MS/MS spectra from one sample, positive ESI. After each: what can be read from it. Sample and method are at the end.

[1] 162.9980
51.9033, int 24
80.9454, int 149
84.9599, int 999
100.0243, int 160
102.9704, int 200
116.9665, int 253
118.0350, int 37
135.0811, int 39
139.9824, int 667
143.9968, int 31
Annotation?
Reads as inorganic or metal-containing ion. Estimated probability 0.80. RT = 0.7 min

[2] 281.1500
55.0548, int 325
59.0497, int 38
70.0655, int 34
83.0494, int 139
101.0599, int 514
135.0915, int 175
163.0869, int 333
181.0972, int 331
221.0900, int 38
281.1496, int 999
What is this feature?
Ion formula probably C14H21N2O4+. This ion alone may not settle the call. Estimated probability 0.88. RT = 0.5 min.
Fragment ions: m/z 55.0548 C4H7+; m/z 59.0497 C3H7O+; m/z 70.0655 C4H8N+; m/z 83.0494 C5H7O+; m/z 101.0599 C5H9O2+; m/z 135.0915 C8H11N2+; m/z 163.0869 C9H11N2O+; m/z 181.0972 C9H13N2O2+; m/z 281.1496 C14H21N2O4+ (precursor)

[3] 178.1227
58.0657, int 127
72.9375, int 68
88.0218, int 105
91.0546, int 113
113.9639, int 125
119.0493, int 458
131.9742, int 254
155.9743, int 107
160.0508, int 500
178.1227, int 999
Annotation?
Ion formula C11H16NO+; adduct and structure open. RT = 0.8 min

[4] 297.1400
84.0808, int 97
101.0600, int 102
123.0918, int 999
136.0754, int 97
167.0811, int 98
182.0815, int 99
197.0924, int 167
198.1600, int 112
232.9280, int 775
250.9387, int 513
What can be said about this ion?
Small ions: 123.0918 C7H11N2+, 84.0808 C5H10N+. RT = 0.5 min

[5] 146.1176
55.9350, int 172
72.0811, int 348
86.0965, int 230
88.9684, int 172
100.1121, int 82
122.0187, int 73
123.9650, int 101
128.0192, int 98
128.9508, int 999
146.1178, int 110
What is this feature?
Ion formula C7H16NO2+; adduct and structure open. Some main peaks are unassigned, so the spectrum may be mixed. RT = 0.7 min

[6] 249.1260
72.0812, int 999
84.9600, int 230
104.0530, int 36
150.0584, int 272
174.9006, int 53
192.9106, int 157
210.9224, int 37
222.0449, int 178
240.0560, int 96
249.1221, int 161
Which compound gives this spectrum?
Tentatively CSCCC(NC(=O)C(N)C(C)C)C(=O)O or a related isomer (C10H20N2O3S, [M+H]+). Likely class: Carboxylic acids and derivatives. Estimated probability 0.67. RT = 0.5 min.
Fragment ions: m/z 72.0812 C4H10N+; m/z 150.0584 C5H12NO2S+ (C5H9NO lost)
Structure candidates for C10H20N2O3S [M+H]+, most likely first: CSCCC(NC(=O)C(N)C(C)C)C(=O)O 0.49; something else 0.51

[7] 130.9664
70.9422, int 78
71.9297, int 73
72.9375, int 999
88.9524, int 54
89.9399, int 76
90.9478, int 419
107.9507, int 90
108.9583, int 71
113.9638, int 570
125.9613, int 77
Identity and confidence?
Reads as inorganic or metal-containing ion. Estimated probability 0.80. RT = 0.9 min

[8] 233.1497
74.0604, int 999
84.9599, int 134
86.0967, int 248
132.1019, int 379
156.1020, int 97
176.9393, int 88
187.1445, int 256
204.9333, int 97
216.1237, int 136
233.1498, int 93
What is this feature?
Likely formula C10H20N2O4 ([M+H]+, ion C10H21N2O4+). Likely class: Carboxylic acids and derivatives. Estimated probability 0.95. RT = 0.5 min.
Fragment ions: m/z 74.0604 C3H8NO+; m/z 86.0967 C5H12N+; m/z 132.1019 C6H14NO2+; m/z 156.1020 C8H14NO2+ (C2H7NO2 lost); m/z 187.1445 C9H19N2O2+ (CH2O2 lost); m/z 216.1237 C10H18NO4+ (NH3 lost); m/z 233.1498 C10H21N2O4+ (precursor)
Structure candidates for C10H20N2O4 [M+H]+, most likely first: Threonylleucine, CC(C)CC(NC(=O)C(N)C(C)O)C(=O)O 0.30; Thr-Ile, CCC(C)C(NC(=O)C(N)C(C)O)C(=O)O 0.10; something else 0.60

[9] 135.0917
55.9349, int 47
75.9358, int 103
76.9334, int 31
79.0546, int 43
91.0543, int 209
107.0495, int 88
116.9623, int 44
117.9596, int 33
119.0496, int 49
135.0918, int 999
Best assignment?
Ion formula C8H11N2+; adduct and structure open. RT = 0.5 min

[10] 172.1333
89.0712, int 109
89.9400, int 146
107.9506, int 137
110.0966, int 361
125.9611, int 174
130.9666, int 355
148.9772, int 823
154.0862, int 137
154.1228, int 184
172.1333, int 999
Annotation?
Likely formula C9H17NO2 ([M+H]+, ion C9H18NO2+). Some main peaks are unassigned, so the spectrum may be mixed. RT = 0.4 min

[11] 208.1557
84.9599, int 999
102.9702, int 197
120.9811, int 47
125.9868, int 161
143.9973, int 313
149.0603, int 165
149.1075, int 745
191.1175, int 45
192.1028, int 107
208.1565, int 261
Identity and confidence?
Ion formula probably C10H18N5+. Some main peaks are unassigned, so the spectrum may be mixed. RT = 1.0 min

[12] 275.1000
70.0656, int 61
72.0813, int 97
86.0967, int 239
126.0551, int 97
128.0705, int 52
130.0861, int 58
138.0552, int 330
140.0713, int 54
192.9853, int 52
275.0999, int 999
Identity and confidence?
Ion formula probably C12H16N2NaO4+. This scan alone may not settle the call. Estimated probability 0.69. RT = 0.5 min.
Fragment ions: m/z 70.0656 C4H8N+; m/z 72.0813 C4H10N+; m/z 86.0967 C5H12N+; m/z 126.0551 C6H8NO2+; m/z 128.0705 C6H10NO2+; m/z 130.0861 C6H12NO2+; m/z 138.0552 C7H8NO2+; m/z 140.0713 C7H10NO2+; m/z 275.0999 C12H16N2NaO4+ (precursor)

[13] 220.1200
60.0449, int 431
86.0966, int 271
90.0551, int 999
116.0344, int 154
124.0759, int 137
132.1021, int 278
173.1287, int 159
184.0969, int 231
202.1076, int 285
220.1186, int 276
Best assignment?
Small ions: 132.1021 C6H14NO2+, 116.0344 C4H6NO3+, 90.0551 C3H8NO2+, 86.0966 C5H12N+, 60.0449 C2H6NO+. RT = 0.5 min

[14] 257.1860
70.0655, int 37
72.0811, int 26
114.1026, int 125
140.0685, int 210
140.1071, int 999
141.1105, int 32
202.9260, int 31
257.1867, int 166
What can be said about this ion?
Ion formula probably C13H25N2O3+. This ion alone may not settle the call. Estimated probability 0.82. RT = 0.6 min.
Fragment ions: m/z 140.1071 C8H14NO+; m/z 257.1867 C13H25N2O3+ (precursor)

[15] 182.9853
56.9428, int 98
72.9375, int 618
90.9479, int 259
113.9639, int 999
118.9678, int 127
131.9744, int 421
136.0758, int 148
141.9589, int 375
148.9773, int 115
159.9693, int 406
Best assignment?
Reads as inorganic or metal-containing ion. Estimated probability 0.80. RT = 0.6 min

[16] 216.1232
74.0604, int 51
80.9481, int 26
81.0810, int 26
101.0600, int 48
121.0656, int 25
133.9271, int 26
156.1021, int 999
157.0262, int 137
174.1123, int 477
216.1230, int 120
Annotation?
Likely formula C10H17NO4 ([M+H]+, ion C10H18NO4+). Estimated probability 0.85. RT = 1.0 min.
Fragment ions: m/z 74.0604 C3H8NO+; m/z 101.0600 C5H9O2+; m/z 156.1021 C8H14NO2+ (C2H4O2 lost); m/z 174.1123 C8H16NO3+ (C2H2O lost); m/z 216.1230 C10H18NO4+ (precursor)

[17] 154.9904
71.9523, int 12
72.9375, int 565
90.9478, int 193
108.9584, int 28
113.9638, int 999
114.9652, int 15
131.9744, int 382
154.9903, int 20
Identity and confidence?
Reads as inorganic or metal-containing ion. Estimated probability 0.80. RT = 0.6 min

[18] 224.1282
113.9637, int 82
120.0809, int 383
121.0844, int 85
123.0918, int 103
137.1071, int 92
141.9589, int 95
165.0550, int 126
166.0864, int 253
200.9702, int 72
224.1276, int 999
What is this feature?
Ion formula probably C12H18NO3+. Estimated probability 0.76. RT = 0.9 min.
Fragment ions: m/z 120.0809 C8H10N+; m/z 165.0550 C9H9O3+ (C3H9N lost); m/z 166.0864 C9H12NO2+ (C3H6O lost); m/z 224.1276 C12H18NO3+ (precursor)

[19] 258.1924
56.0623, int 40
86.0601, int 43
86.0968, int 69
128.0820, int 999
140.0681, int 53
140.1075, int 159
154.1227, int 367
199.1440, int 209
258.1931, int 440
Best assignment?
Likely formula C11H23N5O2 ([M+H]+, ion C11H24N5O2+). Estimated probability 0.85. RT = 0.7 min.
Fragment ions: m/z 86.0601 C4H8NO+; m/z 86.0968 C5H12N+; m/z 128.0820 C5H10N3O+; m/z 140.1075 C8H14NO+; m/z 154.1227 C9H16NO+; m/z 199.1440 C10H19N2O2+ (CH5N3 lost); m/z 258.1931 C11H24N5O2+ (precursor)
Structure candidates for C11H23N5O2 [M+H]+, most likely first: CC(C)CC(NC(=O)CCCN=C(N)N)C(N)=O (in silico) 0.12; CCC(C)C(NC(=O)CCCN=C(N)N)C(N)=O (in silico) 0.05; something else 0.83

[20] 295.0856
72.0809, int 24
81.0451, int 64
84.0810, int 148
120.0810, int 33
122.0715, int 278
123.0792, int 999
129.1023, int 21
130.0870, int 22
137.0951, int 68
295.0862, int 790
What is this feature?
Likely formula C12H14N4O3S ([M+H]+, ion C12H15N4O3S+). Estimated probability 0.72. RT = 0.5 min.
Fragment ions: m/z 81.0451 C4H5N2+; m/z 84.0810 C5H10N+; m/z 122.0715 C6H8N3+; m/z 123.0792 C6H9N3+•; m/z 295.0862 C12H15N4O3S+ (precursor)
Structure candidates for C12H14N4O3S [M+H]+, most likely first: Cc1ncc(Cn2c(C)c(CC(=O)O)sc2=O)c(N)n1 (in silico) 0.13; something else 0.87

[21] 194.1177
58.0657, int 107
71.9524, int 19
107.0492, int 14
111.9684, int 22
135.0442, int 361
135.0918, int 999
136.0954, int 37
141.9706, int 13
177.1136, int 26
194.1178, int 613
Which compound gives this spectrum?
Ion formula probably C11H16NO2+. RT = 0.6 min

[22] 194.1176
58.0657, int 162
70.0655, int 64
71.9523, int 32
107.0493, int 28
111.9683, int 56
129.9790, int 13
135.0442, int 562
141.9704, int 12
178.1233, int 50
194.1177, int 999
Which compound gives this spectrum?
Tentatively (4-carboxyphenyl)methyl-trimethylazanium, C[N+](C)(C)Cc1ccc(C(=O)O)cc1 or a related isomer (C11H16NO2, [M]+). Estimated probability 0.52. RT = 1.1 min.
Fragment ions: m/z 58.0657 C3H8N+; m/z 70.0655 C4H8N+; m/z 107.0493 C7H7O+ (C4H9NO lost); m/z 135.0442 C8H7O2+ (C3H9N lost); m/z 194.1177 C11H16NO2+ (precursor)
Structure candidates for C11H16NO2 [M]+, most likely first: (4-carboxyphenyl)methyl-trimethylazanium, C[N+](C)(C)Cc1ccc(C(=O)O)cc1 0.48; (3-carboxyphenyl)methyl-trimethylazanium, C[N+](C)(C)Cc1cccc(C(=O)O)c1 0.06; something else 0.46

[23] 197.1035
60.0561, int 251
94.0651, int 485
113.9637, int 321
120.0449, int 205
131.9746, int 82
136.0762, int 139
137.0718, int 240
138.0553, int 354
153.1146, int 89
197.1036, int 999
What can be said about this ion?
Ion formula probably C8H13N4O2+. Estimated probability 0.75. RT = 0.6 min.
Fragment ions: m/z 94.0651 C6H8N+; m/z 120.0449 C7H6NO+ (CH7N3O lost); m/z 137.0718 C7H9N2O+ (CH4N2O lost); m/z 138.0553 C7H8NO2+ (CH5N3 lost); m/z 153.1146 C7H13N4+ (CO2 lost); m/z 197.1036 C8H13N4O2+ (precursor)

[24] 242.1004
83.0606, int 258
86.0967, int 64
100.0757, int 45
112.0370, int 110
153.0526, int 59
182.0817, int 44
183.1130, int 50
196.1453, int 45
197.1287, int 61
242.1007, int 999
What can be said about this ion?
Likely pantothenic acid, CC(C)(CO)C(O)C(=O)NCCC(=O)O (C9H17NO5, [M+Na]+). RT = 0.5 min

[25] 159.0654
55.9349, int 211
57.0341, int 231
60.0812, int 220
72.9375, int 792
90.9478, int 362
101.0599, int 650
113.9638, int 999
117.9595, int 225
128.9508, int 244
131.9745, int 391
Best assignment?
Small ions: 101.0599 C5H9O2+, 57.0341 C3H5O+. RT = 0.5 min

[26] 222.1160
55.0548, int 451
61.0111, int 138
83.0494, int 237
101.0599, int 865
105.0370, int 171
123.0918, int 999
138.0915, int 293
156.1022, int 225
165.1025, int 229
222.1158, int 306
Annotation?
Likely formula C9H19NO3S ([M+H]+, ion C9H20NO3S+). This scan alone may not settle the call. Estimated probability 0.90. RT = 0.5 min.
Fragment ions: m/z 55.0548 C4H7+; m/z 61.0111 C2H5S+; m/z 83.0494 C5H7O+; m/z 101.0599 C5H9O2+; m/z 105.0370 C4H9OS+; m/z 138.0915 C8H12NO+ (CH8O2S lost); m/z 156.1022 C8H14NO2+ (CH6OS lost); m/z 222.1158 C9H20NO3S+ (precursor)

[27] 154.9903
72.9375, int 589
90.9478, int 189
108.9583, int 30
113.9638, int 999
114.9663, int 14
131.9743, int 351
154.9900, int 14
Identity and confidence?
Reads as inorganic or metal-containing ion. Estimated probability 0.80. RT = 1.1 min

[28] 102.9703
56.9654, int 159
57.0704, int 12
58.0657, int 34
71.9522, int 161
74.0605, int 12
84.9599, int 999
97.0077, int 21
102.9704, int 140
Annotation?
Reads as inorganic or metal-containing ion. Estimated probability 0.80. RT = 0.7 min

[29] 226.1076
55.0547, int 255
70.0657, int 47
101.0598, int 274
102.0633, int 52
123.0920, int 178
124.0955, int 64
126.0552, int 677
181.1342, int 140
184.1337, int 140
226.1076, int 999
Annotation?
Likely formula C11H15NO4 ([M+H]+, ion C11H16NO4+). Estimated probability 0.88. RT = 0.5 min.
Fragment ions: m/z 55.0547 C4H7+; m/z 70.0657 C4H8N+; m/z 101.0598 C5H9O2+; m/z 126.0552 C6H8NO2+; m/z 226.1076 C11H16NO4+ (precursor)
Structure candidates for C11H15NO4 [M+H]+, most likely first: 5-(3-hydroxy-2-methyl-4-oxo-1-pyridinyl)pentanoic acid, Cc1c(O)c(=O)ccn1CCCCC(=O)O 0.09; Cc1cc(O)cc(=O)n1CCCCC(=O)O (in silico) 0.05; something else 0.86

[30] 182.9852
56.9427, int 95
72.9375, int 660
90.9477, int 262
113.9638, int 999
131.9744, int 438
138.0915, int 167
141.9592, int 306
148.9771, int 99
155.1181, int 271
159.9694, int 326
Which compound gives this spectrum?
Reads as inorganic or metal-containing ion. Estimated probability 0.80. RT = 1.1 min

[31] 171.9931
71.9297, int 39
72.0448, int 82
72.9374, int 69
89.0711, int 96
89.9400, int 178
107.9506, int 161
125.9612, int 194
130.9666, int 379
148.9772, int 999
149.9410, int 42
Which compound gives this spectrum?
Reads as inorganic or metal-containing ion. Estimated probability 0.80. RT = 0.6 min

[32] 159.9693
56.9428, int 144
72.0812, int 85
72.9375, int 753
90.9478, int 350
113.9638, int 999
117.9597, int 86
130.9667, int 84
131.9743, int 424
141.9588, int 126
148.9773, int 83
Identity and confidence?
Reads as inorganic or metal-containing ion. Estimated probability 0.80. RT = 0.9 min

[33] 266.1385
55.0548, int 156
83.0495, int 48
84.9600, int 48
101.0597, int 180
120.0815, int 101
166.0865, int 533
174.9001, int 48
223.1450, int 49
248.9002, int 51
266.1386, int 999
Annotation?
Ion formula probably C14H20NO4+. This scan alone may not settle the call. Estimated probability 0.81. RT = 0.5 min.
Fragment ions: m/z 55.0548 C4H7+; m/z 83.0495 C5H7O+; m/z 101.0597 C5H9O2+; m/z 120.0815 C8H10N+; m/z 166.0865 C9H12NO2+; m/z 266.1386 C14H20NO4+ (precursor)

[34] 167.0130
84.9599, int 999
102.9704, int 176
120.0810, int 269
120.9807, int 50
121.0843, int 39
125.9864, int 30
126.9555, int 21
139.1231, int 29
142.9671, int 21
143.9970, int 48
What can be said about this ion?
Likely calcium adduct ion: CaC5H7N2O2+. Estimated probability 0.86. RT = 0.6 min

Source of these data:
Organism: Rattus norvegicus
Instrument: Q Exactive
Preparation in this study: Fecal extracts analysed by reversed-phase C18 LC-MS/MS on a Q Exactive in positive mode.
Material: feces
Treatment: control diet
Setting: chronic disruption of rhythms
Dataset: ONR Primary - Rat - fecal
Tags: ONR, Stool, metabolomics, sleep, GNPS
